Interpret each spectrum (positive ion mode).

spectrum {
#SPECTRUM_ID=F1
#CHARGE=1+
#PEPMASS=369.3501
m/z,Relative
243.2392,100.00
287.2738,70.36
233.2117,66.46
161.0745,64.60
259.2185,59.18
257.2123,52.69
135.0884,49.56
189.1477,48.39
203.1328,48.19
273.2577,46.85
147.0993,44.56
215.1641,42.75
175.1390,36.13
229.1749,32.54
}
The ion is C27H45+. This scan alone may not settle the call. Some main peaks are unassigned, so the spectrum may be mixed. Elutes at 4494 s.

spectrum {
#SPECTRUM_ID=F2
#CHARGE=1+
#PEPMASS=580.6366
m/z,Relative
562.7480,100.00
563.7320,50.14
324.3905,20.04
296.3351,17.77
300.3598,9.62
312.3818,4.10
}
Reads as inorganic or metal-containing ion. Confidence 0.80. Elutes at 4465 s.

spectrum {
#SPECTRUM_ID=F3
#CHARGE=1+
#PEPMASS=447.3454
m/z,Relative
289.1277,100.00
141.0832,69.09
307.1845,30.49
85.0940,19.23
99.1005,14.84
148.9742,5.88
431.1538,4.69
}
Ion formula probably C28H47O4+. Some main peaks are unassigned, so the spectrum may be mixed. Elutes at 4541 s.

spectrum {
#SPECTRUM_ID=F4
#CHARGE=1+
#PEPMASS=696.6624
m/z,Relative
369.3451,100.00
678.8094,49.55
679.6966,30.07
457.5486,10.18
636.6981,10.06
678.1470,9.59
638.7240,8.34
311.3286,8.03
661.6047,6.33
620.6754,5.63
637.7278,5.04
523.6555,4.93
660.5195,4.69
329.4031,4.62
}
Ion formula probably C47H86NO2+. Elutes at 4404 s.

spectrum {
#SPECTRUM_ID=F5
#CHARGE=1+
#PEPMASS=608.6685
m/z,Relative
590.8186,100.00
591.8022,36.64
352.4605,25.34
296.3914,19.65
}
Reads as inorganic or metal-containing ion. This scan alone may not settle the call. Confidence 0.78. Elutes at 4506 s.

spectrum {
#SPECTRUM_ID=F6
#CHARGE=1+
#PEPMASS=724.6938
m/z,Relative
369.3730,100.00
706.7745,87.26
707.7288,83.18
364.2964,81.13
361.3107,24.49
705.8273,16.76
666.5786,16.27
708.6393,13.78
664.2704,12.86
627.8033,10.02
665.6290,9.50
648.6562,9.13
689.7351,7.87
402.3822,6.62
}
Ion formula probably C49H90NO2+. Elutes at 4452 s.

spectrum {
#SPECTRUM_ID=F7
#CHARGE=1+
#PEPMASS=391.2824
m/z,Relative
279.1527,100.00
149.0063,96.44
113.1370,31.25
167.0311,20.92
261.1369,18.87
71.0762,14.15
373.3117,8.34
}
Ion formula probably C24H39O4+. Some main peaks are unassigned, so the spectrum may be mixed. Elutes at 4563 s.

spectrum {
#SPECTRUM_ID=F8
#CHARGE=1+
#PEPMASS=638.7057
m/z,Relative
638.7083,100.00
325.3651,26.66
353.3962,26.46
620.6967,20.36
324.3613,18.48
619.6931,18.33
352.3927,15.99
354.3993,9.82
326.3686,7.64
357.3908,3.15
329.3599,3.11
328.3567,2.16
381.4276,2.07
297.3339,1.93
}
Reads as inorganic or metal-containing ion. This scan alone may not settle the call. Confidence 0.71. Elutes at 4453 s.

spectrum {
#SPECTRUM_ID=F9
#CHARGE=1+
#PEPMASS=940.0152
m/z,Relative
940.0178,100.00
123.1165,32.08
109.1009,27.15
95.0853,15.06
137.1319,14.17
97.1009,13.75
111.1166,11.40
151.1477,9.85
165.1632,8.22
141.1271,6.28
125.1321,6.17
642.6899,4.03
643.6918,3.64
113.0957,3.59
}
Fragments with one fitting formula: 165.1632 C12H21+, 151.1477 C11H19+, 141.1271 C9H17O+, 137.1319 C10H17+, 125.1321 C9H17+, 123.1165 C9H15+, 111.1166 C8H15+, 109.1009 C8H13+, 97.1009 C7H13+, 95.0853 C7H11+. Elutes at 4529 s.

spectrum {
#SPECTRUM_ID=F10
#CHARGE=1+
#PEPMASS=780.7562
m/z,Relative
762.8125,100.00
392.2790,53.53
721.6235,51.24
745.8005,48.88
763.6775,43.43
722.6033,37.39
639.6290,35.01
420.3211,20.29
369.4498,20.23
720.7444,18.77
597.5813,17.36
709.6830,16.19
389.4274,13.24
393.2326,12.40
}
Ion formula probably C53H98NO2+. Elutes at 4543 s.

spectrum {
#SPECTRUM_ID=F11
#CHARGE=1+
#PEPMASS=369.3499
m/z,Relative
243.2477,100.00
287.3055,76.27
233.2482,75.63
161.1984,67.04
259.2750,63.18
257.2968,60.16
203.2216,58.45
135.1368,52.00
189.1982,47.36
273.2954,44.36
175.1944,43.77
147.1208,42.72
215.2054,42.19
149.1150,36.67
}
The ion is C27H45+. This scan alone may not settle the call. Some main peaks are unassigned, so the spectrum may be mixed. Elutes at 4364 s.

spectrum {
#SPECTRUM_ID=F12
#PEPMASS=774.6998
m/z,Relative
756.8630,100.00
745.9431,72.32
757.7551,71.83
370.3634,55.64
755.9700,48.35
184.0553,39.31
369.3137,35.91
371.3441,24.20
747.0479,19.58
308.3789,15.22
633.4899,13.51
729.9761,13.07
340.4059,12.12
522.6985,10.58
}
Ion formula probably C53H90NO2+. What was isolated is the M+2 isotope of that ion. Elutes at 4385 s.

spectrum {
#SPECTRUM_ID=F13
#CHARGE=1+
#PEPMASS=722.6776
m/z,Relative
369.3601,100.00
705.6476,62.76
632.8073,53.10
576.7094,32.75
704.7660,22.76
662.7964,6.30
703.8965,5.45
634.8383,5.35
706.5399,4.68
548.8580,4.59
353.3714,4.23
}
Ion formula probably C49H88NO2+. This scan alone may not settle the call. Elutes at 4416 s.

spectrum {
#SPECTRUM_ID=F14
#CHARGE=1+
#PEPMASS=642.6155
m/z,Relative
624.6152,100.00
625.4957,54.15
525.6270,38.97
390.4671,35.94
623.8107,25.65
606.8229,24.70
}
Ion formula probably C43H80NO2+. Elutes at 4365 s.

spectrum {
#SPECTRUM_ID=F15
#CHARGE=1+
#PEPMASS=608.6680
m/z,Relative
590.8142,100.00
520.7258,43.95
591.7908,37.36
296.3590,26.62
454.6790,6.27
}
Ion formula probably C41H86NO+. Elutes at 4445 s.

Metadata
Organism or sample type: Homo sapiens
MS platform: LTQ Orbitrap Velos
This injection: material: primary lung fibroblasts; method: lipidomics LC-MS/MS, HSST3 column, positive mode; treatment: mock infection (control); time: 24 h
Title: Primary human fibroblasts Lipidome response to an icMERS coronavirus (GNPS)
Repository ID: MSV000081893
